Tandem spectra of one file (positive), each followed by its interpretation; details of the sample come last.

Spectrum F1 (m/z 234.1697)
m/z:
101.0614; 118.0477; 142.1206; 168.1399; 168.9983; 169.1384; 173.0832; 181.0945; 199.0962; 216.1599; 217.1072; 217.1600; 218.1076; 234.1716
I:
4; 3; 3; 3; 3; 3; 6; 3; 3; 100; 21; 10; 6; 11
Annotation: Likely formula C11H23NO4 ([M+H]+, ion C11H24NO4+). This scan alone may not settle the call. Confidence 0.78. Retention time: 2.1 min.
Assigned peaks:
  234.1716 = C11H24NO4+ (precursor)
  216.1599 = C11H22NO3+ (H2O lost)
Possible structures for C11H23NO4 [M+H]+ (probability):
  Sinbaglustat, CCCCCN1CC(O)C(O)C(O)C1CO: 0.27
  other: 0.73

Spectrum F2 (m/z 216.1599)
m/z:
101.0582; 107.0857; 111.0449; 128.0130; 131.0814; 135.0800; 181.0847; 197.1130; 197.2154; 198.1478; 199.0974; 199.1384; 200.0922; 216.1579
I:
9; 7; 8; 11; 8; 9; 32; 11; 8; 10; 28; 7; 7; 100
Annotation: Tentative composition C11H22NO3+. Retention time: 2.2 min.

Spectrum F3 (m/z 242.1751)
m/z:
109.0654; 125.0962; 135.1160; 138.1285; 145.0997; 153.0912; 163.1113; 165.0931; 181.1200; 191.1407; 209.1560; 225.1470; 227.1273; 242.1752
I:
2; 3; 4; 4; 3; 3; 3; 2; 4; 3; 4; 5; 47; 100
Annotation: Tentative composition C13H24NO3+. This scan alone may not settle the call. Retention time: 3.8 min.

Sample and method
Source given for the study: Homo sapiens
Instrument: maXis
Study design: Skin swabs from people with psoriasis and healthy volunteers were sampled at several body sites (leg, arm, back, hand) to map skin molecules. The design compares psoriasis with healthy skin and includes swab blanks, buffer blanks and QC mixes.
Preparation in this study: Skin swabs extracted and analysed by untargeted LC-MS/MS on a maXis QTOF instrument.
Data set: Skin psoriasis molecular cartography study - full data - Subject 1-22
Accession: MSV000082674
